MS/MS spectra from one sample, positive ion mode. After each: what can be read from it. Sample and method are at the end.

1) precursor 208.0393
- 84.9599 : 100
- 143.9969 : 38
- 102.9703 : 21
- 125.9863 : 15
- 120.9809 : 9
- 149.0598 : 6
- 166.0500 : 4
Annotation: Probably not a sample metabolite as such: calcium adduct ion, CaC7H10N3O2+. It comes off at 4.6 min.

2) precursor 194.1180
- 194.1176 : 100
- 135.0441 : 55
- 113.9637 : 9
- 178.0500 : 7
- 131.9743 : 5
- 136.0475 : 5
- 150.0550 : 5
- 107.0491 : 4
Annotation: Ion formula probably C11H16NO2+. It comes off at 4.6 min.
Fragment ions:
- 194.1176: C11H16NO2+ (precursor)
- 150.0550: C8H8NO2+ (C3H8 lost)
- 135.0441: C8H7O2+ (C3H9N lost)
- 107.0491: C7H7O+ (C4H9NO lost)

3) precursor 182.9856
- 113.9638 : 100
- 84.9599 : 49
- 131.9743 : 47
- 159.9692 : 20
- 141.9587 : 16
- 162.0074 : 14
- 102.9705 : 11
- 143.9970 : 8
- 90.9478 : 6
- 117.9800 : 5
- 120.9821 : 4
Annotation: Reads as inorganic or metal-containing ion. It comes off at 4.6 min.

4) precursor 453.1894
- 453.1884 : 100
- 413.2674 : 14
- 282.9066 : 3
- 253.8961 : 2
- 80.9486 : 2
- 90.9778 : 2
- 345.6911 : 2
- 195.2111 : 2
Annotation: The ion is C24H30NaO7+. This ion alone may not settle the call. It comes off at 4.6 min.

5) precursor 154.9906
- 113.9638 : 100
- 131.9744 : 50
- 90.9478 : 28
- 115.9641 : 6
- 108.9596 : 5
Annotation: Reads as inorganic or metal-containing ion. It comes off at 4.6 min.

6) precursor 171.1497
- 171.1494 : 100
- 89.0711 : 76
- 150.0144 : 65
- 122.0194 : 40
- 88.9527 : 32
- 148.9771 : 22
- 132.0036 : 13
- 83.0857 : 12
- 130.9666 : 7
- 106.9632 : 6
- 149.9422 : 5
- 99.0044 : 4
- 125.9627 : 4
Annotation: Ion formula probably C9H19N2O+. This spectrum alone may not be enough to confirm it. It comes off at 4.6 min.

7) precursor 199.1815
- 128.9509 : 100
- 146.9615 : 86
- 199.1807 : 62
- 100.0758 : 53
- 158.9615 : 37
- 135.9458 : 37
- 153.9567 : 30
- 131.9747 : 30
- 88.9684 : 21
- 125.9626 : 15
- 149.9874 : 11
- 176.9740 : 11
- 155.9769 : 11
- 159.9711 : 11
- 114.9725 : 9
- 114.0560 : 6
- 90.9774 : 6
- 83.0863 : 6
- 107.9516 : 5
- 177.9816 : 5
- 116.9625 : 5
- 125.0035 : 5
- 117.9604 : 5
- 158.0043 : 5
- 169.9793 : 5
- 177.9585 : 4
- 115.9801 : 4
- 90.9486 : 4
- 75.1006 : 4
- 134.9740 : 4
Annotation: Ion formula probably C11H23N2O+. This spectrum alone may not be enough to confirm it. Some main peaks are unassigned, so the spectrum may be mixed. It comes off at 4.6 min.

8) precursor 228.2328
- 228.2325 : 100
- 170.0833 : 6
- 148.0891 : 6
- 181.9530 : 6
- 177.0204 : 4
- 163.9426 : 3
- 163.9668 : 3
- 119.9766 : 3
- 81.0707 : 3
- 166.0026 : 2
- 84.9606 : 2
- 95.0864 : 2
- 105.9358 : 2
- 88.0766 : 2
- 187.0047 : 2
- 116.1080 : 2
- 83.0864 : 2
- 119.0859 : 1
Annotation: Ion formula probably C14H30NO+. This scan alone may not settle the call. It comes off at 4.6 min.

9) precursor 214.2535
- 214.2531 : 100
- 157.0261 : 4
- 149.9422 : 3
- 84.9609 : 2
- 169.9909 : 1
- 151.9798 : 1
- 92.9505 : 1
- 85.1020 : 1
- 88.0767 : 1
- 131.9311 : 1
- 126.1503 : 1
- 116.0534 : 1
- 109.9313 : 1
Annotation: Ion formula probably C14H32N+. This scan alone may not settle the call. It comes off at 4.6 min.

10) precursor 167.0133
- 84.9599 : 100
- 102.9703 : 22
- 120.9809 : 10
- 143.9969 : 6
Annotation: Reads as inorganic or metal-containing ion. It comes off at 4.6 min.

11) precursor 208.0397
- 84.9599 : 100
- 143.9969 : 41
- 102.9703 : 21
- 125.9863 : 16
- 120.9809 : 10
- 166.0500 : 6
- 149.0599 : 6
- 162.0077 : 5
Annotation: Probably not a sample metabolite as such: calcium adduct ion, CaC7H10N3O2+. It comes off at 4.7 min.

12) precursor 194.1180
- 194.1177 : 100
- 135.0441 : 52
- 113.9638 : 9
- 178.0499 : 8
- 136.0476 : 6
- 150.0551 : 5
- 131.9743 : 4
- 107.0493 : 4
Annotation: Ion formula probably C11H16NO2+. It comes off at 4.7 min.
Fragment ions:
- 194.1177: C11H16NO2+ (precursor)
- 150.0551: C8H8NO2+ (C3H8 lost)
- 135.0441: C8H7O2+ (C3H9N lost)
- 107.0493: C7H7O+ (C4H9NO lost)

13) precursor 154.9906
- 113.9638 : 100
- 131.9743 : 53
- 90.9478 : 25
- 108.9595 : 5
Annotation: Reads as inorganic or metal-containing ion. It comes off at 4.7 min.

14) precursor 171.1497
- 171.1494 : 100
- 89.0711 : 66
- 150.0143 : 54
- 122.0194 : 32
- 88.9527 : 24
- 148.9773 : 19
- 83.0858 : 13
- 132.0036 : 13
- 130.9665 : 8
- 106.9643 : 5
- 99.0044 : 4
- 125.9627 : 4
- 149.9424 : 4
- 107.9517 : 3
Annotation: Ion formula probably C9H19N2O+. This scan alone may not settle the call. It comes off at 4.7 min.

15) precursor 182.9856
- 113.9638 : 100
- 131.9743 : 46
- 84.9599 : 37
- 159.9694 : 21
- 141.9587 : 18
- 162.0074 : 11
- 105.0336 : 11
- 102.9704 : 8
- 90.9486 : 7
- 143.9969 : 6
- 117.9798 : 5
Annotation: Reads as inorganic or metal-containing ion. It comes off at 4.7 min.

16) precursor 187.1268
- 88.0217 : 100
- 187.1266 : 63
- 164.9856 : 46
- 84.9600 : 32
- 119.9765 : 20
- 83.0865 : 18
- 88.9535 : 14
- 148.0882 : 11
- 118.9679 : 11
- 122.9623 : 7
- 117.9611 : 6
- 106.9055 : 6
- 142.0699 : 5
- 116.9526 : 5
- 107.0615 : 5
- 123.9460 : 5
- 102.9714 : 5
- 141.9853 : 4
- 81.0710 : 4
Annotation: Ion formula probably C9H19N2S+. It comes off at 4.7 min.

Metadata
Organism or sample type: Zea mays with Bacillus subtilis
MS platform: Q-Exactive
Preparation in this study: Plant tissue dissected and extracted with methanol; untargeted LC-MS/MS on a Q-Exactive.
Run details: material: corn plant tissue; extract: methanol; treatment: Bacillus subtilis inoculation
Dataset: Corn-Bacillus Interaction V
